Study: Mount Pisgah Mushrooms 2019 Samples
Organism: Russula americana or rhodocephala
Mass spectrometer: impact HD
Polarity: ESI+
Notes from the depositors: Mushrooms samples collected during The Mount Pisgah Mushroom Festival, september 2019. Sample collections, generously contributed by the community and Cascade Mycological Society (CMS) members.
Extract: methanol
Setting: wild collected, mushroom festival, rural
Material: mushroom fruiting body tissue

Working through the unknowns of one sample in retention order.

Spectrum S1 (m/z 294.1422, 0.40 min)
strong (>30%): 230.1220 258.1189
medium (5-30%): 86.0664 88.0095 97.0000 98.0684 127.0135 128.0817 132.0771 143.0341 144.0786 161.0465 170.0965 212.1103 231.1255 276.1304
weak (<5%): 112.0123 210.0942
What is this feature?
Mass differences fit H2O to 276.1304. Small ions: 128.0817 C5H10N3O+.

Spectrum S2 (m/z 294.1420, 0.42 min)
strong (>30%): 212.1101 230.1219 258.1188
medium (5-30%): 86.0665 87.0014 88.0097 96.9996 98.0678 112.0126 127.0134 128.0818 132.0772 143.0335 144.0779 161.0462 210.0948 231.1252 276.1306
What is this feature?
Mass differences fit H2O to 276.1306. Small ions: 128.0818 C5H10N3O+.

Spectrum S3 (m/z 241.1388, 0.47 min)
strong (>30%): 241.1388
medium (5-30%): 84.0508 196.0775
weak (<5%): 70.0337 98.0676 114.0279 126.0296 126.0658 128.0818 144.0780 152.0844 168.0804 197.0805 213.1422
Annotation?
Mass differences fit CO to 213.1422. Small ions: 128.0818 C5H10N3O+, 126.0658 C5H8N3O+.

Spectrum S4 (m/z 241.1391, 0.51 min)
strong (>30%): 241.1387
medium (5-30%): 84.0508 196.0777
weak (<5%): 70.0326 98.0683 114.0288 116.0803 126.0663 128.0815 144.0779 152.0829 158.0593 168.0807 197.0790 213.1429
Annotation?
Mass differences fit CO to 213.1429. Small ions: 128.0815 C5H10N3O+.

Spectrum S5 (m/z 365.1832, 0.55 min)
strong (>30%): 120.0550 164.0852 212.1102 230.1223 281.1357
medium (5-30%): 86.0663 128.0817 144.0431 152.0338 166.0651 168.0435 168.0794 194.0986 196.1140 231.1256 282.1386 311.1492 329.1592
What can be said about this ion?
Small ions: 128.0817 C5H10N3O+, 120.0550 C6H6N3+.

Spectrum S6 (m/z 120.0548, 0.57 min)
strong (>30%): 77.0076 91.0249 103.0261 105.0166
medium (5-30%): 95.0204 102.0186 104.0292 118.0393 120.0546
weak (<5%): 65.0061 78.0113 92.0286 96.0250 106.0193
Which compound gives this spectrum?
Small ions: 118.0393 C6H4N3+.

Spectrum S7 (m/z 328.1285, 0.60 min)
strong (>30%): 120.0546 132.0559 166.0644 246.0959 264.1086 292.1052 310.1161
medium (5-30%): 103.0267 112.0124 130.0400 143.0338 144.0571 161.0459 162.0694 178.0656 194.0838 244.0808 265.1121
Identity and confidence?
Mass differences fit H2O to 310.1161.

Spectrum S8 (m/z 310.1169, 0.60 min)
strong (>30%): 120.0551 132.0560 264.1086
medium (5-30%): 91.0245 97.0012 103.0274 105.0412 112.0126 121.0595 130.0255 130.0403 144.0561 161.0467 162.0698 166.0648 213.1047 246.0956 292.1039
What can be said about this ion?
Small ions: 120.0551 C6H6N3+. Formula candidates: C12H16N5O5+, score 0.10.

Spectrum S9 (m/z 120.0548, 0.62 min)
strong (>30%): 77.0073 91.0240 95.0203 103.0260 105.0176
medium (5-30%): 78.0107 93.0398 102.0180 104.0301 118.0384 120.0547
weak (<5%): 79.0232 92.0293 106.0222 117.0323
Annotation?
No annotation.

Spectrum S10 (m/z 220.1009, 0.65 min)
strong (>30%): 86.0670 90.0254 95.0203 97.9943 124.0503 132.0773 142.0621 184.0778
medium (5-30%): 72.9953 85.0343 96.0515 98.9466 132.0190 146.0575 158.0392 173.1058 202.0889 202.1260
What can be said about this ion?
Mass differences fit H2O to 202.0889.

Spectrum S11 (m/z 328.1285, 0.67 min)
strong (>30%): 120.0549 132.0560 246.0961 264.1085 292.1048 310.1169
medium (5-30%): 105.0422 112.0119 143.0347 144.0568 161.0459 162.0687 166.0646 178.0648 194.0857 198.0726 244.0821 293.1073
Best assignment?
Mass differences fit H2O to 310.1169. Small ions: 120.0549 C6H6N3+.

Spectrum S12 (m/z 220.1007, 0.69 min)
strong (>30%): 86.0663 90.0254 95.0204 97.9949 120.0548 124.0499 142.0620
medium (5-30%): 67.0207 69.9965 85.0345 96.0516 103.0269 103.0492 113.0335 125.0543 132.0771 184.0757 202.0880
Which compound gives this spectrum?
No confident match or formula.

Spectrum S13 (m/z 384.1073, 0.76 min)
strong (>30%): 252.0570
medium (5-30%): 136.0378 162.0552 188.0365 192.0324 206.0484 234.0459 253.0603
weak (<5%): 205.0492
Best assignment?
Unknown.

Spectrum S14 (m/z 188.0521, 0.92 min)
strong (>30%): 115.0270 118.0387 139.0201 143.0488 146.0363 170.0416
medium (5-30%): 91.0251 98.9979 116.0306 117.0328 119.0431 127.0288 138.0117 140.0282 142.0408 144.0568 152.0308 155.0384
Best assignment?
Mass differences fit H2O to 170.0416, 2 H2O to 152.0308.

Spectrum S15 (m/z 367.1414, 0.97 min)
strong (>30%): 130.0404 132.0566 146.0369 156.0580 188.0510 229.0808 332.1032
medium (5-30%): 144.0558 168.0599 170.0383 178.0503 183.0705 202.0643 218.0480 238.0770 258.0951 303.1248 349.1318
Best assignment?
Mass differences fit H2O + NH3 to 332.1032, CH2O2 + H2O to 303.1248.

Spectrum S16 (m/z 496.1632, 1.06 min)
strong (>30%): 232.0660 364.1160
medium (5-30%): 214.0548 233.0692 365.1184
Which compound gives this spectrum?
Formula candidates: C26H26NO9+, score 0.18.

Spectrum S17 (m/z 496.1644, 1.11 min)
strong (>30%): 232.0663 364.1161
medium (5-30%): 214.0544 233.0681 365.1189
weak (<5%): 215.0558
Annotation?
Formula candidates: C23H30NO9S+, score 0.56. If C23H30NO9S+: fragment formulas: 364.1161 C21H18NO5+, 232.0663 C5H14NO9+, 214.0544 C9H12NO3S+.

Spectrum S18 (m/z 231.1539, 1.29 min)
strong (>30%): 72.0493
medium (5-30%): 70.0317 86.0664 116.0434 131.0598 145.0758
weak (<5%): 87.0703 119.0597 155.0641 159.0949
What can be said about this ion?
No annotation.

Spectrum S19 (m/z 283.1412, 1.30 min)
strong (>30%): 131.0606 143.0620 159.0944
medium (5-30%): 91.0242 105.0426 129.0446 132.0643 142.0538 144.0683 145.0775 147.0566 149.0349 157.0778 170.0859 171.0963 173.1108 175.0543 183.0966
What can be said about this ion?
Small ions: 131.0606 C8H7N2+, 129.0446 C8H5N2+.

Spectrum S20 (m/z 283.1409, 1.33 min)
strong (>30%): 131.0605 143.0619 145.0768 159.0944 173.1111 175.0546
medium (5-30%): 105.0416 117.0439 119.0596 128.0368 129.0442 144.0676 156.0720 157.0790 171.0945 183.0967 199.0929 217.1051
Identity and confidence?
Small ions: 131.0605 C8H7N2+, 129.0442 C8H5N2+, 119.0596 C7H7N2+, 117.0439 C7H5N2+.

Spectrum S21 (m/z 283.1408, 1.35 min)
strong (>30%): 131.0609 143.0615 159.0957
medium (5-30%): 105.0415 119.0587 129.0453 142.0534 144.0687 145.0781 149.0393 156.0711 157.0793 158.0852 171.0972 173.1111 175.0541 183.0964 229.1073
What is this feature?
No confident match or formula.

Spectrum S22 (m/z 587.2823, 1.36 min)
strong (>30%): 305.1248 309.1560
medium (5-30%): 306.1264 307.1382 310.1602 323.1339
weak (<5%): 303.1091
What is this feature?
Formula candidates: C27H43N2O12+, score 0.13.

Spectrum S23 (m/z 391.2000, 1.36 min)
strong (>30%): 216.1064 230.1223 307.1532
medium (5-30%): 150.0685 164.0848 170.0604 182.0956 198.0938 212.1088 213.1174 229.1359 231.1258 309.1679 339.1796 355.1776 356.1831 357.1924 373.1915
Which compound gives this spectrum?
Mass differences fit 2 H2O to 355.1776.

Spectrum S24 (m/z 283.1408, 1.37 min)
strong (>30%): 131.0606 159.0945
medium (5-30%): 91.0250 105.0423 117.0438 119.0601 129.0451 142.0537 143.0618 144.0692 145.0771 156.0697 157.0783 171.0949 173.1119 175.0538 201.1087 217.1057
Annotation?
Small ions: 131.0606 C8H7N2+, 129.0451 C8H5N2+, 119.0601 C7H7N2+.

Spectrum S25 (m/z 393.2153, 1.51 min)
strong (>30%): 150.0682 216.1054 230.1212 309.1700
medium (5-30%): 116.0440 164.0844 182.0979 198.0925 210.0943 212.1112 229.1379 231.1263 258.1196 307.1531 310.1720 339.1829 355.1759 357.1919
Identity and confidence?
Mass differences fit 3 H2O to 339.1829.
